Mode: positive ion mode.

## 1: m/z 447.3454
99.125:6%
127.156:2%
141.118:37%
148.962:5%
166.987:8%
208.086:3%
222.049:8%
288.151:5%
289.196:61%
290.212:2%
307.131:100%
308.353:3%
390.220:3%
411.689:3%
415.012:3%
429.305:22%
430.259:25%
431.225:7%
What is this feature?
Tentative composition C28H47O4+. A better scan would help confirm this. Much of the strong signal is not assigned to this ion. Observed at 42.8 min.

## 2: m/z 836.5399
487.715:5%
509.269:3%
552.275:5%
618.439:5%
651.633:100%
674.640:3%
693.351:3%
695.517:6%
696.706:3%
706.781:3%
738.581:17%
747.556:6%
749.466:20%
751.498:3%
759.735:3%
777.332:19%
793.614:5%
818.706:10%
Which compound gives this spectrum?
Tentative composition C46H79NO10P+. A better scan would help confirm this. Much of the strong signal is not assigned to this ion. Observed at 41.6 min.

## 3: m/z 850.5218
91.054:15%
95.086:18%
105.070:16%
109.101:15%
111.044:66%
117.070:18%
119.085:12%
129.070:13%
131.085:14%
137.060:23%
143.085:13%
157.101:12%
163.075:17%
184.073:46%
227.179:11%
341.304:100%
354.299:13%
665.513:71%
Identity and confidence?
Small ions: 117.070 C9H9+, 111.044 C6H7O2+, 109.101 C8H13+, 105.070 C8H9+, 95.086 C7H11+. Formula: undetermined. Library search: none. Observed at 42.9 min.

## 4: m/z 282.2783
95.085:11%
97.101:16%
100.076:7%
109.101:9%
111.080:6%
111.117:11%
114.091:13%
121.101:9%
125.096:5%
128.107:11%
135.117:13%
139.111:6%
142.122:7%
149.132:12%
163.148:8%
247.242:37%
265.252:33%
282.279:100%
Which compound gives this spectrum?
Neutral losses: NH3 to 265.252, H2O + NH3 to 247.242. Tentatively the lipid FA 18:1 amide (C18H35NO, [M+H]+). Observed at 41.6 min.

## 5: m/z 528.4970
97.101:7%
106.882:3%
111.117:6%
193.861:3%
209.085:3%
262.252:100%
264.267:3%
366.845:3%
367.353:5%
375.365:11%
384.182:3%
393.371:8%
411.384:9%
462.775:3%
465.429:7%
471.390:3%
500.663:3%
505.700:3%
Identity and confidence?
Ion formula C32H66NO4+; adduct and structure open. A better scan would help confirm this. Observed at 43.7 min.

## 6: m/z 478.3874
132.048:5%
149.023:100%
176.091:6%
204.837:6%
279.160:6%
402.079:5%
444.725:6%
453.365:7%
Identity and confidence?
Fragments: 176.091 C7H14NO4+, 149.023 C8H5O3+. Tentative composition C29H52NO4+. Observed at 43.1 min.

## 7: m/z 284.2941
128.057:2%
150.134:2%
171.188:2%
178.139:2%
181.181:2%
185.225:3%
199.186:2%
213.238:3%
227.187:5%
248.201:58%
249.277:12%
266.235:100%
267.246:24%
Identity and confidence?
Tentative composition C18H38NO+. A better scan would help confirm this. Much of the strong signal is not assigned to this ion. Observed at 43.7 min.

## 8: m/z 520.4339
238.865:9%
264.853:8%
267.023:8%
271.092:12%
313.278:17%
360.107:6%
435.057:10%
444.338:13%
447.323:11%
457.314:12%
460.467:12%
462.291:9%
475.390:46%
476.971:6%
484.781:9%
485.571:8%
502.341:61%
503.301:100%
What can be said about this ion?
Tentative composition C32H58NO4+. A better scan would help confirm this. Much of the strong signal is not assigned to this ion. Observed at 43.6 min.

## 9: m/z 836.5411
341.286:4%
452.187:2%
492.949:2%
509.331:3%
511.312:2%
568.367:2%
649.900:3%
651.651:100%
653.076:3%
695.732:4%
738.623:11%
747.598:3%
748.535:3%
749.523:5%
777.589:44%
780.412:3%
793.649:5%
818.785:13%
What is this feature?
Tentative composition C46H79NO10P+. A better scan would help confirm this. Much of the strong signal is not assigned to this ion. Observed at 42.7 min.

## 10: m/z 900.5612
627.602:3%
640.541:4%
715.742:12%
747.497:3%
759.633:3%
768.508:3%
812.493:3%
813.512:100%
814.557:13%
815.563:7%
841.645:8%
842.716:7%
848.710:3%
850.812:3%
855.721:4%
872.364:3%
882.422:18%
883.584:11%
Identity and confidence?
Tentative composition C47H83NO13P+. Another ion of the same compound would help confirm this. Observed at 43.0 min.

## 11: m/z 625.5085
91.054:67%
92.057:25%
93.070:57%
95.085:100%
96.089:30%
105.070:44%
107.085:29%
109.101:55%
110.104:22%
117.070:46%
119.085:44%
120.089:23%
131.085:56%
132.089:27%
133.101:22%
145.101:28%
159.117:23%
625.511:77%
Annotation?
Small ions: 131.085 C10H11+, 109.101 C8H13+, 95.085 C7H11+, 93.070 C7H9+, 91.054 C7H7+. Formula: undetermined. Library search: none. Observed at 43.2 min.

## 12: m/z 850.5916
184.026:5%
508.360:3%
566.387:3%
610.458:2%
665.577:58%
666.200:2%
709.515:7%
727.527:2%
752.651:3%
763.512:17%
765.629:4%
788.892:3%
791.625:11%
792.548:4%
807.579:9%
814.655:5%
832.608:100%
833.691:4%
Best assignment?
Tentative composition C48H85NO9P+. Observed at 41.8 min.

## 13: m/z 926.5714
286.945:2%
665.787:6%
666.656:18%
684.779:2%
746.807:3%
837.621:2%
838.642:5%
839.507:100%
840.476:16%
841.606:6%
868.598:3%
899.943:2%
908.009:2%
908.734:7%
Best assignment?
Tentative composition C49H85NO13P+. Observed at 42.5 min.

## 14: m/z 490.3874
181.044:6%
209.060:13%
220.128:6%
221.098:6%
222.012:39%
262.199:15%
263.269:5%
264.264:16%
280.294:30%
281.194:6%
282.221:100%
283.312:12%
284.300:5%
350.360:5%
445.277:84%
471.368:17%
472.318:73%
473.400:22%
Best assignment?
Tentative composition C30H52NO4+. Observed at 42.6 min.

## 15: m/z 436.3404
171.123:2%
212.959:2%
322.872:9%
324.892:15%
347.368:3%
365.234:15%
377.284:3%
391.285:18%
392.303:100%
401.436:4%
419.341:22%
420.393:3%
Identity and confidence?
Neutral losses: C2H7N to 391.285. Tentative composition C26H46NO4+. A better scan would help confirm this. Much of the strong signal is not assigned to this ion. Observed at 41.9 min.

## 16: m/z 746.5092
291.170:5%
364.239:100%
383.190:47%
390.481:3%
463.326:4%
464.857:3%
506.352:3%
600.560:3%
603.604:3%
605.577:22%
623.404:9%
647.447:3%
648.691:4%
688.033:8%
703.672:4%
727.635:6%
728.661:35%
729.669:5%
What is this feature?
Tentatively the lipid PE 38:6 (C43H74NO8P, [M+H-H2O]+). Observed at 41.8 min.

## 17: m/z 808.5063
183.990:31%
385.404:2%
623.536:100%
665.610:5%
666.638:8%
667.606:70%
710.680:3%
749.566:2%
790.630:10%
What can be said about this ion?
Tentative composition C44H75NO10P+. A better scan would help confirm this. Observed at 43.5 min.

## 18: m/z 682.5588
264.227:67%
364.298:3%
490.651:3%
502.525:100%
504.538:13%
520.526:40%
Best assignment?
Reads as inorganic or metal-containing ion. A better scan would help confirm this. Observed at 42.1 min.

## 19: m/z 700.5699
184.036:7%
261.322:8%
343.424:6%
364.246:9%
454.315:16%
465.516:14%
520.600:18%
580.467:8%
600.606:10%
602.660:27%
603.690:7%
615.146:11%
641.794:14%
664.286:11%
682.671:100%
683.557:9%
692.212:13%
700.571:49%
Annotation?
Ion formula C40H78NO8+; adduct and structure open. A better scan would help confirm this. Much of the strong signal is not assigned to this ion. Observed at 42.2 min.

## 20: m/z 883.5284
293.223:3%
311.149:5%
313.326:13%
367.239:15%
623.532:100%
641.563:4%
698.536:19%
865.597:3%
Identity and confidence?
Likely the lipid PI 38:6 (C47H79O13P, [M+H]+). A better scan would help confirm this. Observed at 43.2 min.

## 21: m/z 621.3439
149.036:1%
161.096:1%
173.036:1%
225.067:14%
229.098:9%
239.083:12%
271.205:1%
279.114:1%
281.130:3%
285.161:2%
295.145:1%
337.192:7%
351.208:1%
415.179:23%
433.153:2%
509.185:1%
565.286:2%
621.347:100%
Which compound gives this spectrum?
Ranked ion formulas (unconfirmed): C34H55O6P2+ 0.53. The first would be C34H54O6P2 as [M+H]+. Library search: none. Observed at 42.7 min.

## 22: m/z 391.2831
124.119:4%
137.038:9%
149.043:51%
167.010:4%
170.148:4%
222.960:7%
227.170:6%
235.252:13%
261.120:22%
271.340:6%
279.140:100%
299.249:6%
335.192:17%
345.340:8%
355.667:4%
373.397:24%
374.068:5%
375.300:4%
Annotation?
Tentative composition C24H39O4+. A better scan would help confirm this. Much of the strong signal is not assigned to this ion. Observed at 42.6 min.

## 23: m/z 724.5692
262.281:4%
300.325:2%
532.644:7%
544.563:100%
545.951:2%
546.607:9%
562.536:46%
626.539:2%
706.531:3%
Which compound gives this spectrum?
Ion formula C42H78NO8+; adduct and structure open. A better scan would help confirm this. Observed at 41.9 min.

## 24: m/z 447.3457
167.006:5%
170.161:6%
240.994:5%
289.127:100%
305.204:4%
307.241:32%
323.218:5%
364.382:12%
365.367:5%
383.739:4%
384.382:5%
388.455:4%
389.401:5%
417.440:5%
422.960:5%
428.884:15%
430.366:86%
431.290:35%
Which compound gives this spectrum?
Tentative composition C28H47O4+. A better scan would help confirm this. Much of the strong signal is not assigned to this ion. Observed at 41.9 min.

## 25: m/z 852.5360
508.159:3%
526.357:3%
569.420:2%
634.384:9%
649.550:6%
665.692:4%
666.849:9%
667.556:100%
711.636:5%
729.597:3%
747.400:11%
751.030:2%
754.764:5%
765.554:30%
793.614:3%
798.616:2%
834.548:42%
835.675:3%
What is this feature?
Ion formula C46H79NO11P+; adduct and structure open. Likely class: Glycerophospholipids. A better scan would help confirm this. Observed at 42.4 min.

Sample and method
Organism: Mus musculus
MS platform: LTQ Orbitrap Velos
Study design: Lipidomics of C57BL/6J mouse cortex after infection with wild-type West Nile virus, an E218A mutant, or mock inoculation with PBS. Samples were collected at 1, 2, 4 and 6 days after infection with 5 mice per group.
Sample: treatment: wild-type West Nile virus; method: LC-MS/MS lipidomics, positive mode, C18 150 mm; material: brain cortex; extract: MPLEx chloroform/methanol, lipid phase; strain: C57BL/6J; time: 1 days
Study: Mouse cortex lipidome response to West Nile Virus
Tags: omics, lipidomics, WNV
Accession: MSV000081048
